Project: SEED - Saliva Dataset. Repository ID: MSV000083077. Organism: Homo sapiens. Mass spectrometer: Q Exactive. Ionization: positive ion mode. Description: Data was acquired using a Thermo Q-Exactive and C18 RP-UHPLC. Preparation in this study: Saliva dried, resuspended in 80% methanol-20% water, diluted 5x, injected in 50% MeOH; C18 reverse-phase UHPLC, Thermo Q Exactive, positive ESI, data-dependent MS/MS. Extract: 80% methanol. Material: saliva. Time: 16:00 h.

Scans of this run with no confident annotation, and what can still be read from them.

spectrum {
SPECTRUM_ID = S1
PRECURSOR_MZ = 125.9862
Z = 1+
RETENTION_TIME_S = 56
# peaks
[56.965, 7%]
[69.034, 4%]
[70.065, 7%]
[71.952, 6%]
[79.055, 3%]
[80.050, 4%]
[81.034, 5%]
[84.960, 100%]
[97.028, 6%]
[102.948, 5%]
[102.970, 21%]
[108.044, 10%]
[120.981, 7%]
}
Reads as calcium adduct ion (CaC3H4NO2+). Estimated probability 0.65.

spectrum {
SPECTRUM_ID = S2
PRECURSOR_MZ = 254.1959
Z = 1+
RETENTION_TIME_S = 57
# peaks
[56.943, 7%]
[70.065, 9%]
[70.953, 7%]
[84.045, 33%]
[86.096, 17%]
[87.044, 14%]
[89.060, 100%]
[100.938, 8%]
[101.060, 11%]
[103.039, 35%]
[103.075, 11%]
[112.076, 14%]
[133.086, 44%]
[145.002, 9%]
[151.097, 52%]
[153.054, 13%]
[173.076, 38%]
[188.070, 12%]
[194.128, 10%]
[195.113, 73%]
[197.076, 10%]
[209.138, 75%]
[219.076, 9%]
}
Tentative composition C11H28NO5+. Likely class: Organooxygen compounds. A better scan would help confirm this. Estimated probability 0.75.
Peak formulas, by exact mass: 87.044: C4H7O2+ (loss of C7H21NO3); 89.060: C4H9O2+ (loss of C7H19NO3); 101.060: C5H9O2+ (loss of C6H19NO3); 103.039: C4H7O3+ (loss of C7H21NO2); 103.075: C5H11O2+ (loss of C6H17NO3); 133.086: C6H13O3+ (loss of C5H15NO2); 151.097: C6H15O4+ (loss of C5H13NO); 209.138: C9H21O5+ (loss of C2H7N)

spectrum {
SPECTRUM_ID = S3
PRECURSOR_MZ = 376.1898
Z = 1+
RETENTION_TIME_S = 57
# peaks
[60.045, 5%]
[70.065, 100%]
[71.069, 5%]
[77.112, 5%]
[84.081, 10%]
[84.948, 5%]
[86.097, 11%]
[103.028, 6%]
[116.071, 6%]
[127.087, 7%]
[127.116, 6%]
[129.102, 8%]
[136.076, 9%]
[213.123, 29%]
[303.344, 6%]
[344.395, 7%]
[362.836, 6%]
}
Tentative composition C16H30N3O5S+. Estimated probability 0.70.
Peak formulas, by exact mass: 60.045: C2H6NO+; 70.065: C4H8N+; 84.081: C5H10N+; 86.097: C5H12N+; 116.071: C5H10NO2+; 127.087: C6H11N2O+; 129.102: C6H13N2O+; 136.076: C8H10NO+; 213.123: C10H17N2O3+ (loss of C6H13NO2S)

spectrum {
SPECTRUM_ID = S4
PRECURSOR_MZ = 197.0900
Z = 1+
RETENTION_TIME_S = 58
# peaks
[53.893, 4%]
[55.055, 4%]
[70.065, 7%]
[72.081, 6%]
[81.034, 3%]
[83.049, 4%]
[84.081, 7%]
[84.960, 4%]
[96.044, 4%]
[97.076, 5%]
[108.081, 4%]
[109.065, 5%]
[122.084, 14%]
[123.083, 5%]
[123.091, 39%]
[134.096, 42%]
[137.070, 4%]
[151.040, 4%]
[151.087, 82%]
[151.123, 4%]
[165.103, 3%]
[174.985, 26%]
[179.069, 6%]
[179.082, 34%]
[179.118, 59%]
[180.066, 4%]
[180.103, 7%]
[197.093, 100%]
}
C9H13N2O3+; most likely C9H12N2O3 as [M+H]+. No structure assigned. Estimated probability 0.77.
Peak formulas, by exact mass: 55.055: C4H7+ (loss of C5H6N2O3); 70.065: C4H8N+ (loss of C5H5NO3); 72.081: C4H10N+ (loss of C5H3NO3); 83.049: C5H7O+ (loss of C4H6N2O2); 84.081: C5H10N+ (loss of C4H3NO3); 96.044: C5H6NO+ (loss of C4H7NO2); 97.076: C5H9N2+ (loss of C4H4O3); 108.081: C7H10N+ (loss of C2H3NO3); 109.065: C7H9O+ (loss of C2H4N2O2); 122.084: C7H10N2+•; 123.091: C7H11N2+ (loss of C2H2O3); 137.070: C7H9N2O+ (loss of C2H4O2); 151.040: C8H7O3+ (loss of CH6N2); 151.087: C8H11N2O+ (loss of CH2O2); 179.082: C9H11N2O2+ (loss of H2O); 180.066: C9H10NO3+ (loss of NH3); 197.093: C9H13N2O3+ precursor

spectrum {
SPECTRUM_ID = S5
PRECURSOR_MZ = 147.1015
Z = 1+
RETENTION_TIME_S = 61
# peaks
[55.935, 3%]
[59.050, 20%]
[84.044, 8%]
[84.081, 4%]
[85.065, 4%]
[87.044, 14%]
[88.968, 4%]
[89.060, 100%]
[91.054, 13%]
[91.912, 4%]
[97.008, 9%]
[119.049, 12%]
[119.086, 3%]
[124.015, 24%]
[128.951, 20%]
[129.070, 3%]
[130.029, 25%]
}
C7H15O3+; most likely C7H14O3 as [M+H]+. No structure assigned. Estimated probability 0.73.
Peak formulas, by exact mass: 59.050: C3H7O+ (loss of C4H8O2); 87.044: C4H7O2+ (loss of C3H8O); 89.060: C4H9O2+ (loss of C3H6O)
Structure candidates for C7H14O3 [M+H]+, most likely first: 2-(2-prop-1-en-2-yloxyethoxy)ethanol, C=C(C)OCCOCCO 0.09; 2-(2-prop-2-enoxyethoxy)ethanol, C=CCOCCOCCO 0.09; 1,4,7-trioxecane, C1COCCOCCOC1 0.04; 2,2-dimethyl-1,3,6-trioxocane, CC1(C)OCCOCCO1 0.04; not listed 0.74

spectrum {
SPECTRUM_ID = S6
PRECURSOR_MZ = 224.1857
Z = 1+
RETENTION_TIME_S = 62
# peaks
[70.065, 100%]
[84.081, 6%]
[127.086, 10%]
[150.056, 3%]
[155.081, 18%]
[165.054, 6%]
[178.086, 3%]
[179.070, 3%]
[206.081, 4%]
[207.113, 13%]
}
Tentative composition C10H26NO4+. A better scan would help confirm this. Estimated probability 0.71.
Peak formulas, by exact mass: 70.065: C4H8N+ (loss of C6H18O4); 84.081: C5H10N+ (loss of C5H16O4)
Structure candidates for C10H22O4 [M+NH4]+, most likely first: Triethylene glycol monobutyl ether, CCCCOCCOCCOCCO 0.10; not listed 0.90

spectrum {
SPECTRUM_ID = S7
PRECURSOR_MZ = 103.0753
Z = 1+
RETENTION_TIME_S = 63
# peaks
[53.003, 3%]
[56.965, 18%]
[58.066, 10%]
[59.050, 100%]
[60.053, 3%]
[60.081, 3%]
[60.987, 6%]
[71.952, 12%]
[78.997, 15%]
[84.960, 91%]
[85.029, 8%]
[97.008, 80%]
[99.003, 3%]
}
Composition C5H11O2+; not identified further. Some main peaks are unassigned, so the spectrum may be mixed.

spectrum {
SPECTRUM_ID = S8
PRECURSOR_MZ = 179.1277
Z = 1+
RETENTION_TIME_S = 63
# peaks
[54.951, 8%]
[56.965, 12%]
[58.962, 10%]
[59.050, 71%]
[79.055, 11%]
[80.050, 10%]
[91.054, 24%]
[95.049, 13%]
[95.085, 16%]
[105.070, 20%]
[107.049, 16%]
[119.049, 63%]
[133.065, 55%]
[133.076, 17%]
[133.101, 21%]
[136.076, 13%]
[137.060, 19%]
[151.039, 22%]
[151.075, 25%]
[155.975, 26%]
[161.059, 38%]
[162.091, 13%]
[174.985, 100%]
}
Composition C8H19O4+; not identified further. A better scan would help confirm this.

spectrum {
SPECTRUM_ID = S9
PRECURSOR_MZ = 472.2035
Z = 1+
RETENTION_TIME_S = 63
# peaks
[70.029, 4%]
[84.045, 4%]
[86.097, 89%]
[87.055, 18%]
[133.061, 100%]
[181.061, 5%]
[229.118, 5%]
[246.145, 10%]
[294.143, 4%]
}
Tentative composition C19H30N5O9+. Estimated probability 0.61.
Peak formulas, by exact mass: 70.029: C3H4NO+; 86.097: C5H12N+; 87.055: C3H7N2O+; 133.061: C4H9N2O3+; 181.061: C8H9N2O3+; 229.118: C10H17N2O4+; 246.145: C10H20N3O4+
Structure candidates for C19H29N5O9 [M+H]+, most likely first: CC(C)CC(NC(=O)C(CC(=O)O)NC(=O)C1CCC(=O)N1)C(=O)NC(CC(N)=O)C(=O)O (in silico) 0.15; not listed 0.85

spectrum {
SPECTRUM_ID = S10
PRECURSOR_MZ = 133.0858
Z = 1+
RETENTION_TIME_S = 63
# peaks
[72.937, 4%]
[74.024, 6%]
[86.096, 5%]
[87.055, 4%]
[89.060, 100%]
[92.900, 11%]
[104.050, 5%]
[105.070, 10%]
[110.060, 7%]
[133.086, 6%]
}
Tentatively Paraldehyde, CC1OC(C)OC(C)O1 or a related isomer (C6H12O3, [M+H]+). Estimated probability 0.51.
Peak formulas, by exact mass: 89.060: C4H9O2+ (loss of C2H4O); 133.086: C6H13O3+ precursor
Structure candidates for C6H12O3 [M+H]+, most likely first: Paraldehyde, CC1OC(C)OC(C)O1 0.16; 9-Crown-3, C1COCCOCCO1 0.16; not listed 0.68

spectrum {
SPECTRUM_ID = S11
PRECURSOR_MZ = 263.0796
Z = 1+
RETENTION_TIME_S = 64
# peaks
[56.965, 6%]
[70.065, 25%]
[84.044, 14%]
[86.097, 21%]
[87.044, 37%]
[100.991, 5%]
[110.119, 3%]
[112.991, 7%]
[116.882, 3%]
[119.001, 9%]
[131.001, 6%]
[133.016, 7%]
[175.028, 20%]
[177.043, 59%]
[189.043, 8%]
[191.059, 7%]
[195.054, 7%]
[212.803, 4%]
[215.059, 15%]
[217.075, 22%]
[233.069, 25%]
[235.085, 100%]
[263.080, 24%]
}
Reads as metal adduct ion. Estimated probability 0.70.

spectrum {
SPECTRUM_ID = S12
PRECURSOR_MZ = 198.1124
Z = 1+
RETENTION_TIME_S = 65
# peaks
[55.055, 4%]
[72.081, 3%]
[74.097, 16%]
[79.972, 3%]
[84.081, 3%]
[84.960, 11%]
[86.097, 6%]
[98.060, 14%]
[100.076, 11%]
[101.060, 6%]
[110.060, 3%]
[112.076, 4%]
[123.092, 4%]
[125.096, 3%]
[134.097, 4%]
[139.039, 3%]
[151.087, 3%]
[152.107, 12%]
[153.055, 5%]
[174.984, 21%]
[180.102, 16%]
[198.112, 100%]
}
Composition C10H16NO3+; not identified further. Estimated probability 0.99.
Peak formulas, by exact mass: 55.055: C4H7+ (loss of C6H9NO3); 72.081: C4H10N+ (loss of C6H6O3); 74.097: C4H12N+ (loss of C6H4O3); 84.081: C5H10N+ (loss of C5H6O3); 86.097: C5H12N+ (loss of C5H4O3); 98.060: C5H8NO+ (loss of C5H8O2); 100.076: C5H10NO+ (loss of C5H6O2); 101.060: C5H9O2+ (loss of C5H7NO); 110.060: C6H8NO+ (loss of C4H8O2); 112.076: C6H10NO+ (loss of C4H6O2); 125.096: C8H13O+ (loss of C2H3NO2); 134.097: C9H12N+ (loss of CH2O2 + H2O); 139.039: C7H7O3+ (loss of C3H9N); 152.107: C9H14NO+ (loss of CH2O2); 153.055: C8H9O3+ (loss of C2H7N); 180.102: C10H14NO2+ (loss of H2O); 198.112: C10H16NO3+ precursor

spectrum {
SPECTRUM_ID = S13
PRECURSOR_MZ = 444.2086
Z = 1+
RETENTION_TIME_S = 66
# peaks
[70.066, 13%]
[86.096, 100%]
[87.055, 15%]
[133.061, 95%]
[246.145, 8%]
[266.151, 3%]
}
C18H30N5O8+; most likely C18H29N5O8 as [M+H]+. No structure assigned. Estimated probability 0.87.
Peak formulas, by exact mass: 70.066: C4H8N+; 86.096: C5H12N+; 87.055: C3H7N2O+; 133.061: C4H9N2O3+; 246.145: C10H20N3O4+ (loss of C8H10N2O4)
Structure candidates for C18H29N5O8 [M+H]+, most likely first: CC(C)CC(NC(=O)C(CO)NC(=O)C1CCC(=O)N1)C(=O)NC(CC(N)=O)C(=O)O (in silico) 0.16; not listed 0.84

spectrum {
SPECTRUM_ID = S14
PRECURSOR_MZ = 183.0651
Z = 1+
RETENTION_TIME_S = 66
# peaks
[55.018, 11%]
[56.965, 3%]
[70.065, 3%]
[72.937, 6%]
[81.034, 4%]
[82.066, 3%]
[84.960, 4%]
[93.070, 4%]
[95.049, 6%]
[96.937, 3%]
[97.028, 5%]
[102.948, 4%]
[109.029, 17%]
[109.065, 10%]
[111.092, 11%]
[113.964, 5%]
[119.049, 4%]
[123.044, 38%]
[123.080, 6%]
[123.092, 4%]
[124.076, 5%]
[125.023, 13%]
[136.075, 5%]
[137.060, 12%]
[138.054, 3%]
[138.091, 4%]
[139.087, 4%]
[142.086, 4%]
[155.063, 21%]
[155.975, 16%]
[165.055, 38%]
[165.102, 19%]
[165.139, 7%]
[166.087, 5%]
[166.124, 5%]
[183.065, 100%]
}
C9H11O4+; most likely C9H10O4 as [M+H]+. No structure assigned. Estimated probability 0.90.
Peak formulas, by exact mass: 55.018: C3H3O+ (loss of C6H8O3); 81.034: C5H5O+ (loss of C4H6O3); 93.070: C7H9+ (loss of C2H2O4); 95.049: C6H7O+ (loss of C3H4O3); 97.028: C5H5O2+ (loss of C4H6O2); 109.029: C6H5O2+ (loss of C3H6O2); 109.065: C7H9O+ (loss of C2H2O3); 119.049: C8H7O+ (loss of CH2O2 + H2O); 123.044: C7H7O2+ (loss of C2H4O2); 125.023: C6H5O3+ (loss of C3H6O); 137.060: C8H9O2+ (loss of CH2O2); 165.055: C9H9O3+ (loss of H2O); 183.065: C9H11O4+ precursor

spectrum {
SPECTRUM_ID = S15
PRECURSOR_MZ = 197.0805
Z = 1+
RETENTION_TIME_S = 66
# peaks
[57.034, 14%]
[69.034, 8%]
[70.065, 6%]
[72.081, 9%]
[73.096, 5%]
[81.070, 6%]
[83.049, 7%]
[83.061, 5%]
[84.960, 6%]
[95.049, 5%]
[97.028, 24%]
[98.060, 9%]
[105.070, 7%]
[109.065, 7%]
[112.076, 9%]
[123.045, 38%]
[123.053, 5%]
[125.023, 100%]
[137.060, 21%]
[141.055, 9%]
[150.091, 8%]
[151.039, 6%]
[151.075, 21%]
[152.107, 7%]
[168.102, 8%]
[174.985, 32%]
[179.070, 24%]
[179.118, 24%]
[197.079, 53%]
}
Precursor loses H2O to 179.070, CH2O2 to 151.075, C2H4O2 to 137.060. Fragments with one fitting formula: 141.055 C7H9O3+, 125.023 C6H5O3+, 123.045 C7H7O2+, 109.065 C7H9O+, 105.070 C8H9+, 97.028 C5H5O2+, 83.049 C5H7O+, 81.070 C6H9+, 69.034 C4H5O+, 57.034 C3H5O+. No formula scored well. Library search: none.

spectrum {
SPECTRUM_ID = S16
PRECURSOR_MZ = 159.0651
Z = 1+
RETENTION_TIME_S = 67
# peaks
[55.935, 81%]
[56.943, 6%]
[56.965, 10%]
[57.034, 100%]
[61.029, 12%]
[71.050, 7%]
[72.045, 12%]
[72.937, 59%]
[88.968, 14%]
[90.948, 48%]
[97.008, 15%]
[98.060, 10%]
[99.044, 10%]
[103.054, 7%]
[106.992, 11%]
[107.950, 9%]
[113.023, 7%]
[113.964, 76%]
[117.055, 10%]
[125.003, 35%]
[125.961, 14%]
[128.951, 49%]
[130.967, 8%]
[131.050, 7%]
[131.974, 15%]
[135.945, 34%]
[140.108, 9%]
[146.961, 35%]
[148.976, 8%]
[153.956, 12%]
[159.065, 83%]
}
Tentative composition C7H11O4+. A better scan would help confirm this. Some main peaks are unassigned, so the spectrum may be mixed.
